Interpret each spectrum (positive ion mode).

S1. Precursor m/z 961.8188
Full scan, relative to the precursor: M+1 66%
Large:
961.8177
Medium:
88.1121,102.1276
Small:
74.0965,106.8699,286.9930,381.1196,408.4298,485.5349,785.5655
The ion is C61H110NaO6+. Another ion of the same compound would help confirm this. Elutes at 902 s. Collision energy 22.5.

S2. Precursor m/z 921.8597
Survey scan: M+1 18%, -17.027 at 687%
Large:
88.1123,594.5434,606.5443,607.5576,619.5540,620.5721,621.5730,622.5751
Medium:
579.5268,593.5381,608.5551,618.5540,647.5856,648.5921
The ion is C57H113N2O6+. Another ion of the same compound would help confirm this. Elutes at 903 s. Collision energy 22.5.
Fragment ions: m/z 88.1123 C5H14N+ | m/z 594.5434 C37H72NO4+ | m/z 606.5443 C38H72NO4+ | m/z 619.5540 C39H73NO4+• | m/z 622.5751 C39H76NO4+ | m/z 647.5856 C41H77NO4+• | m/z 648.5921 C41H78NO4+

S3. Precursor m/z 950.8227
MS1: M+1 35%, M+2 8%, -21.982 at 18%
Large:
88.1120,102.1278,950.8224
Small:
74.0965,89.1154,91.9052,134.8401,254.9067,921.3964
By mass alone: 102.1278 C6H16N+, 88.1120 C5H14N+, 74.0965 C4H12N+. Elutes at 903 s. Collision energy 22.5.

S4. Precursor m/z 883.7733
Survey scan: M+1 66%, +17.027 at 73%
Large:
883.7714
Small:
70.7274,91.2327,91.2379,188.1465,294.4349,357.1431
The ion is C55H104NaO6+. Another ion of the same compound would help confirm this. Elutes at 904 s. Collision energy 22.5.

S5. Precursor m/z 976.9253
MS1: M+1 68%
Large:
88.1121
Ion formula probably C62H122NO6+. This scan alone may not settle the call. Elutes at 910 s. Collision energy 22.5.

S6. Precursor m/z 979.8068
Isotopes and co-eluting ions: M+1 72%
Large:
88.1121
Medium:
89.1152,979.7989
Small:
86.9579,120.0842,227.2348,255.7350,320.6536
Ion formula probably C61H112KO6+. Another ion of the same compound would help confirm this. Some main peaks are unassigned, so the spectrum may be mixed. Elutes at 911 s. Collision energy 22.5.

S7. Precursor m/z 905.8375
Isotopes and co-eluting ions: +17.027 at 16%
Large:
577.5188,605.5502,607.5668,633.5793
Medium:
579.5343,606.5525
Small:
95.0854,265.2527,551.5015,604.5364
Ion formula probably C57H110NO6+. Elutes at 912 s. Collision energy 22.5.

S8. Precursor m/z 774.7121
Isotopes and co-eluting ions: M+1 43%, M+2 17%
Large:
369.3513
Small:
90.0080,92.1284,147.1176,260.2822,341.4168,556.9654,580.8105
Likely the lipid CE 26:4 (C53H88O2, [M+NH4]+). Elutes at 914 s. Collision energy 22.5.
Fragment ions: m/z 147.1176 C11H15+ | m/z 369.3513 C27H45+

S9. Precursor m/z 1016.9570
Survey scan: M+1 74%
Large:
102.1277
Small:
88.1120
Ion formula probably C65H126NO6+. Elutes at 914 s. Collision energy 22.5.

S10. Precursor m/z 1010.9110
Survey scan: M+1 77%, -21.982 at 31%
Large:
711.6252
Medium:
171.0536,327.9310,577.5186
Ion formula probably C65H120NO6+. Likely class: Glycerolipids. Elutes at 916 s. Collision energy 22.5.
Fragment ions: m/z 171.0536 C7H9NO4+• | m/z 577.5186 C37H69O4+ | m/z 711.6252 C47H83O4+

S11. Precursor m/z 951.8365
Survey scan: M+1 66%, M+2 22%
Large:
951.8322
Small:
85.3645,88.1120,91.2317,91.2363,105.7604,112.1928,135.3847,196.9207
The ion is C60H112NaO6+. Another ion of the same compound would help confirm this. Elutes at 918 s. Collision energy 22.5.

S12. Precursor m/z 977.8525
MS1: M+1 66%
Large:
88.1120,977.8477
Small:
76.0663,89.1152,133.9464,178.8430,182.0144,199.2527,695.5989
The ion is C62H114NaO6+. Another ion of the same compound would help confirm this. Elutes at 918 s. Collision energy 22.5.

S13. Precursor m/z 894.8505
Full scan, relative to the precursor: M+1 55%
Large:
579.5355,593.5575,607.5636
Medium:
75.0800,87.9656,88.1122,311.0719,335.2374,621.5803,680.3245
The ion is C56H112NO6+. Elutes at 919 s. Collision energy 22.5.

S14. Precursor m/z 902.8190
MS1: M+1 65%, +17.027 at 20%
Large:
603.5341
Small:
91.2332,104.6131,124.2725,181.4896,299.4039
Ion formula probably C57H108NO6+. Elutes at 922 s. Collision energy 22.5.
Fragment ions: m/z 603.5341 C39H71O4+

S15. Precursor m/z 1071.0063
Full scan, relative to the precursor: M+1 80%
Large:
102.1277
Ion formula probably C69H132NO6+. Elutes at 925 s. Collision energy 22.5.

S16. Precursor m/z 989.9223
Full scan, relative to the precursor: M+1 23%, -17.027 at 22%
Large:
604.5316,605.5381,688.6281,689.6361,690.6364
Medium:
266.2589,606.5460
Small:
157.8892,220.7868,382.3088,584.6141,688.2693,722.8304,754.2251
Ion formula probably C62H121N2O6+. Another ion of the same compound would help confirm this. Elutes at 926 s. Collision energy 22.5.
Fragment ions: m/z 382.3088 C26H40NO+ | m/z 584.6141 C41H78N+ | m/z 604.5316 C38H70NO4+ | m/z 605.5381 C38H71NO4+• | m/z 606.5460 C38H72NO4+ | m/z 689.6361 C40H85N2O6+ | m/z 690.6364 C44H84NO4+

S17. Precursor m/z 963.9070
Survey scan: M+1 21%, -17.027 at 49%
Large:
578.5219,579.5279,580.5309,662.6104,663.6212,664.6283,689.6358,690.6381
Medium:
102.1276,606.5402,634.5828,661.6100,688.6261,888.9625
The ion is C60H119N2O6+. Another ion of the same compound would help confirm this. Elutes at 926 s. Collision energy 22.5.

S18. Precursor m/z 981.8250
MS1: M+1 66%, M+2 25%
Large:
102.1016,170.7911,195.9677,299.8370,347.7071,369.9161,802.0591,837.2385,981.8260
The ion is C61H114KO6+. Another ion of the same compound would help confirm this. Some main peaks are unassigned, so the spectrum may be mixed. Elutes at 926 s. Collision energy 22.5.

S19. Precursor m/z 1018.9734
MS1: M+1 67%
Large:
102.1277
Ion formula probably C65H128NO6+. Elutes at 928 s. Collision energy 22.5.

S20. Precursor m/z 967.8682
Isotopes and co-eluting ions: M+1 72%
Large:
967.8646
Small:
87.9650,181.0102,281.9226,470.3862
The ion is C61H116NaO6+. Another ion of the same compound would help confirm this. Elutes at 942 s. Collision energy 22.5.

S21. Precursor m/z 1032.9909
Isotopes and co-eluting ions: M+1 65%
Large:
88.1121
Ion formula probably C66H130NO6+. Elutes at 942 s. Collision energy 22.5.

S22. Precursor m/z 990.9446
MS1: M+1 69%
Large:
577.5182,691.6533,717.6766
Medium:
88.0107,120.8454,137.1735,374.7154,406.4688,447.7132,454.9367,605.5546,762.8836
The ion is C63H124NO6+. Elutes at 955 s. Collision energy 22.5.

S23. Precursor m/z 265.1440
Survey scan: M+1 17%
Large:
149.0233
Ion C15H21O4+, likely [M+H]+ of C15H20O4; structure open. Likely class: Benzene and substituted derivatives. Elutes at 996 s. Collision energy 22.5.
Ranked candidates for C15H20O4 [M+H]+: CCCCOC(=O)c1ccccc1C(=O)OCCC 0.44 | something else 0.56
Fragment ions: m/z 149.0233 C8H5O3+ loss of C7H16O

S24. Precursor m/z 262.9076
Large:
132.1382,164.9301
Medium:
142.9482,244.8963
Reads as inorganic or metal-containing ion. The spectrum may be mixed. Elutes at 1004 s. Collision energy 22.5.

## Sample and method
Organism: Homo sapiens
Acquired on: Thermo Q Exactive Orbitrap
This injection: treatment: untreated control; material: HepG2 cells; strain: HepG2; method: Reversed phase; Acquity CSH C18 (100 x 2.1mm, 1.7um); time: 24 h; variable: Control
Dataset: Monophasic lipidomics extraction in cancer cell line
